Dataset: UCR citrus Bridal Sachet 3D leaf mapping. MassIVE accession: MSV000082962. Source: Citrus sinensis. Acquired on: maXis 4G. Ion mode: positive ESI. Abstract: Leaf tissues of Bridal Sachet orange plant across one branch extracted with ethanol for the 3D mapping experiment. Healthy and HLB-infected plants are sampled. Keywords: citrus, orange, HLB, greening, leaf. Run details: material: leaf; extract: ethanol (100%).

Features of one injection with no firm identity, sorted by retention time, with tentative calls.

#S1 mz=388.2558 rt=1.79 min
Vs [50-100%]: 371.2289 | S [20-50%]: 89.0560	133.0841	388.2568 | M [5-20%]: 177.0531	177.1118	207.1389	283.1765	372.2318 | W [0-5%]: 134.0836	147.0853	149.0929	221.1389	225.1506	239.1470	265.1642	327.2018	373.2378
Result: Tentatively Octaethylene glycol, OCCOCCOCCOCCOCCOCCOCCOCCO or a related isomer (C16H34O9, [M+NH4]+). Likely class: Organooxygen compounds.
Structure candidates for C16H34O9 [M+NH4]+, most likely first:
- Octaethylene glycol, OCCOCCOCCOCCOCCOCCOCCOCCO (0.43)
- other (0.57)
Peaks:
- 133.0841: C6H13O3+
- 177.0531: C10H9O3+
- 177.1118: C8H17O4+
- 207.1389: C13H19O2+
- 371.2289: C16H35O9+
- 388.2568: C16H38NO9+ (precursor)

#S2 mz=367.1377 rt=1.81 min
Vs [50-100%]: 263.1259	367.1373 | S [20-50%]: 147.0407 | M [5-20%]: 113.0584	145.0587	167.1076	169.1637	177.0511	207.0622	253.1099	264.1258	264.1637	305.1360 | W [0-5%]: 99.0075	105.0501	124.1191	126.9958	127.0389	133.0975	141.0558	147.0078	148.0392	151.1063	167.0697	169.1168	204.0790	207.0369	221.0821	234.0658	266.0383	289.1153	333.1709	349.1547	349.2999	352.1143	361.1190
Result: Tentative composition C16H24NaO8+. This scan alone may not settle the call.
Peaks:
- 99.0075: C4H3O3+
- 127.0389: C6H7O3+
- 147.0407: C7H8NaO2+
- 167.0697: C9H11O3+
- 167.1076: C10H15O2+
- 177.0511: C8H10NaO3+
- 207.0622: C9H12NaO4+
- 221.0821: C12H13O4+
- 305.1360: C15H22NaO5+
- 367.1373: C16H24NaO8+ (precursor)

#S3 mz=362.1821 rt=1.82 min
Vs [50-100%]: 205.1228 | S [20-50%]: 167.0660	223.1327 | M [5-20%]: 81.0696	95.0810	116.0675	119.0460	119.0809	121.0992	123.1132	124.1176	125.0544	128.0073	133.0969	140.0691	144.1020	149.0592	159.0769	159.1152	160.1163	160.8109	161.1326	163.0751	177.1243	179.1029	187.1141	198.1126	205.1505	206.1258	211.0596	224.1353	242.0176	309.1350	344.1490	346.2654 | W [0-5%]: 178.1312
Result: Tentative composition C16H28NO8+. Another ion of the same compound would help confirm this.
Peaks:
- 81.0696: C6H9+
- 121.0992: C9H13+
- 149.0592: C9H9O2+
- 159.1152: C12H15+
- 161.1326: C12H17+
- 163.0751: C10H11O2+
- 198.1126: C10H16NO3+
- 205.1228: C13H17O2+
- 223.1327: C13H19O3+
- 309.1350: C16H21O6+

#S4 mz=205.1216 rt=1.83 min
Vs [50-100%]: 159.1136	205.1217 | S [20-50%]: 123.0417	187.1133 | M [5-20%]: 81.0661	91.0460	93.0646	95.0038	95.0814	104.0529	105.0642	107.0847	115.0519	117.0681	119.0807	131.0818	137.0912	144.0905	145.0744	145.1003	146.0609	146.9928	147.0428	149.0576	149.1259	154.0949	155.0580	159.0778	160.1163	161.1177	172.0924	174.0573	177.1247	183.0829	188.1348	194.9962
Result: Tentative composition C13H17O2+.

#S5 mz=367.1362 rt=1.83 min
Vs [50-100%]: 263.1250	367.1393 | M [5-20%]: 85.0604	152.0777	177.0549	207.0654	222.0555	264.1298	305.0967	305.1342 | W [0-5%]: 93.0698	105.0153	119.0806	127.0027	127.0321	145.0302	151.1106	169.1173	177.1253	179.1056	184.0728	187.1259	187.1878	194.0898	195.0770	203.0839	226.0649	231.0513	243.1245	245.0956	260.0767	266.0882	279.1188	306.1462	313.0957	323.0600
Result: Fragments with one fitting formula: 127.0027 C5H3O4+, 93.0698 C7H9+.

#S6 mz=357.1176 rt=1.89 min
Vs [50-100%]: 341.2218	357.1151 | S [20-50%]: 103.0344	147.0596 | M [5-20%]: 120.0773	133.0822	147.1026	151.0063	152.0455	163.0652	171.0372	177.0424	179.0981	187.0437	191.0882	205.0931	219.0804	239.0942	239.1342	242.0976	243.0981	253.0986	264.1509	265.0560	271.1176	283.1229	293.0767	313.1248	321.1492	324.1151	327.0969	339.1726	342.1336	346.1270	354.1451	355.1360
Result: Tentative composition C14H22NaO9+. Another ion of the same compound would help confirm this. Some main peaks are unassigned, so the spectrum may be mixed.

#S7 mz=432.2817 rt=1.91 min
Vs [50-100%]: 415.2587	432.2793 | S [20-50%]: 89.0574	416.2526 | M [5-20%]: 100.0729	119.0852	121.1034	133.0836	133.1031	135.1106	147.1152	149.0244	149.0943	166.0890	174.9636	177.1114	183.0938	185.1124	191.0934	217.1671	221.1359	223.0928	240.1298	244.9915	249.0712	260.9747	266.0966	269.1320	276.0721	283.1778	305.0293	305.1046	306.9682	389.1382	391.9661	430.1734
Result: Tentative composition C18H42NO10+. This scan alone may not settle the call.

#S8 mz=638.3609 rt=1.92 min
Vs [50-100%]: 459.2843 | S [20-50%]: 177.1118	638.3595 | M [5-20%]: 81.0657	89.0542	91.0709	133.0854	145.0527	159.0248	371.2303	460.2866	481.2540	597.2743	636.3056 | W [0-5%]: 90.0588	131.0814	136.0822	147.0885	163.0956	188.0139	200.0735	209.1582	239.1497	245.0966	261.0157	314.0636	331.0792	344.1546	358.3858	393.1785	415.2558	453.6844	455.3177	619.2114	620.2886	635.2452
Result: The ion is C26H56NO16+. Likely class: Organooxygen compounds. This scan alone may not settle the call.
Peaks:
- 133.0854: C6H13O3+
- 177.1118: C8H17O4+
- 245.0966: C18H13O+
- 344.1546: C12H26NO10+
- 638.3595: C26H56NO16+ (precursor)

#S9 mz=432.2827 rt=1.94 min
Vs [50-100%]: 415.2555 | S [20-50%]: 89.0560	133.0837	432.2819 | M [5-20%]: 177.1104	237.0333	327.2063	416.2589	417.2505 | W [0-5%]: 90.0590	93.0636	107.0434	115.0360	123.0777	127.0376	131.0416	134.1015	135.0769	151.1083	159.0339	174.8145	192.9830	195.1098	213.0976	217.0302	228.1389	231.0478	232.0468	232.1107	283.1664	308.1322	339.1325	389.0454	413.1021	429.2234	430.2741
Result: [M+NH4]+ of C18H38O10, probably Nonaethylene glycol, OCCOCCOCCOCCOCCOCCOCCOCCOCCO. This scan alone may not settle the call.
Structure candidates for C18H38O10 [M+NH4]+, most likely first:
- Nonaethylene glycol, OCCOCCOCCOCCOCCOCCOCCOCCOCCO (0.81)
- other (0.19)
Peaks:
- 177.1104: C8H17O4+
- 213.0976: C7H17O7+
- 415.2555: C18H39O10+
- 432.2819: C18H42NO10+ (precursor)

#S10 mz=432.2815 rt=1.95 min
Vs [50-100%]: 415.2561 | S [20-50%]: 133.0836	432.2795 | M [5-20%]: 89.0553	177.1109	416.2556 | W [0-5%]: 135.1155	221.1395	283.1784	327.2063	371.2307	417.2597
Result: Tentative composition C18H42NO10+. Another ion of the same compound would help confirm this.
Peaks:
- 177.1109: C8H17O4+
- 415.2561: C18H39O10+
- 432.2795: C18H42NO10+ (precursor)

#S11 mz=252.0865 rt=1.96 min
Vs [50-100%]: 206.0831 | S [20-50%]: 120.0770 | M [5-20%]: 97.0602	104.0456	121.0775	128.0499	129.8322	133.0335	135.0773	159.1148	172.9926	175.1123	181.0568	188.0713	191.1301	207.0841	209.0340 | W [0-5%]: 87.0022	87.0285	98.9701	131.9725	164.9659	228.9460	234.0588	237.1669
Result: The ion is C12H14NO5+. This scan alone may not settle the call.

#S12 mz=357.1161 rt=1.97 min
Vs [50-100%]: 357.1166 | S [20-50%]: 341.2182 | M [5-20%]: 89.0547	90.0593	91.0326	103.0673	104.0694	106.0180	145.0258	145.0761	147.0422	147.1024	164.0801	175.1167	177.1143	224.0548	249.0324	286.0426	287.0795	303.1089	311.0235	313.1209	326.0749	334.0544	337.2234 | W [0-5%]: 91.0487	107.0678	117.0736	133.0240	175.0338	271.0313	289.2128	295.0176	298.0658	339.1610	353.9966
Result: Losses from the precursor: CH5N to 326.0749. Fragments with one fitting formula: 104.0694 C4H10NO2+.

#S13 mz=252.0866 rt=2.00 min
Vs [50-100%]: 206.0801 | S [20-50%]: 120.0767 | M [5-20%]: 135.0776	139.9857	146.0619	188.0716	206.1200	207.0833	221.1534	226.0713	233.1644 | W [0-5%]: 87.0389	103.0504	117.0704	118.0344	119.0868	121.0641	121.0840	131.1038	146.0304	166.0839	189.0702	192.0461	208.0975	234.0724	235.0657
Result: Tentatively n-carboxyacetyl-d-phenylalanine, O=C(O)CC(=O)NC(Cc1ccccc1)C(=O)O (C12H13NO5, [M+H]+). Likely class: Carboxylic acids and derivatives. This scan alone may not settle the call.
Structure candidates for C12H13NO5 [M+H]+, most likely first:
- n-carboxyacetyl-d-phenylalanine, O=C(O)CC(=O)NC(Cc1ccccc1)C(=O)O (0.51)
- other (0.49)
Peaks:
- 188.0716: C11H10NO2+
- 206.0801: C11H12NO3+
- 226.0713: C10H12NO5+

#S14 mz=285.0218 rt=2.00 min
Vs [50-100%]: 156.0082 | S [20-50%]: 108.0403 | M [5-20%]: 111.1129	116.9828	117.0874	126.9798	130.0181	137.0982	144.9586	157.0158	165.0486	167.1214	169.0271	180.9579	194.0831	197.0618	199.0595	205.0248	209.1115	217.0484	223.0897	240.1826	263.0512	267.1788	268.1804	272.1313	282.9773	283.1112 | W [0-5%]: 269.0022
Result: Tentatively Sulfaclozine, Nc1ccc(S(=O)(=O)Nc2cncc(Cl)n2)cc1 (C10H9ClN4O2S, [M+H]+). Likely class: Benzene and substituted derivatives.
Structure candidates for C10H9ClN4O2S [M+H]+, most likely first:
- Sulfaclozine, Nc1ccc(S(=O)(=O)Nc2cncc(Cl)n2)cc1 (0.58)
- Sulfachloropyridazine, Nc1ccc(S(=O)(=O)Nc2ccc(Cl)nn2)cc1 (0.27)
- other (0.15)
Peaks:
- 165.0486: C8H9N2S+
- 169.0271: C6H6ClN4+
- 199.0595: C10H7N4O+
- 205.0248: C9H6ClN4+

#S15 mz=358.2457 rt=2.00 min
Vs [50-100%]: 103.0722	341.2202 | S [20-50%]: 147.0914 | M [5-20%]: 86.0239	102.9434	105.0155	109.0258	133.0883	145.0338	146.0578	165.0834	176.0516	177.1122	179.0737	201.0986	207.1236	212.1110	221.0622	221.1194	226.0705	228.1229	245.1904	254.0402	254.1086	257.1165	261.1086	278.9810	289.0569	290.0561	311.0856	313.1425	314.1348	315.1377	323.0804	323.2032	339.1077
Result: The ion is C15H36NO8+. This scan alone may not settle the call.

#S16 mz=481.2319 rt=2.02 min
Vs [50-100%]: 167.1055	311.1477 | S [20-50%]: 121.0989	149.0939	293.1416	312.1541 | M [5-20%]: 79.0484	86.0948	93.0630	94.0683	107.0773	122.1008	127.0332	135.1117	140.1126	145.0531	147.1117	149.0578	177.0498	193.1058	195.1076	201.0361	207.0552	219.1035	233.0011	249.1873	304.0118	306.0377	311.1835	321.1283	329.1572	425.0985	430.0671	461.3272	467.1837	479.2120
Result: Tentative composition C21H37O12+. This scan alone may not settle the call. Some main peaks are unassigned, so the spectrum may be mixed.
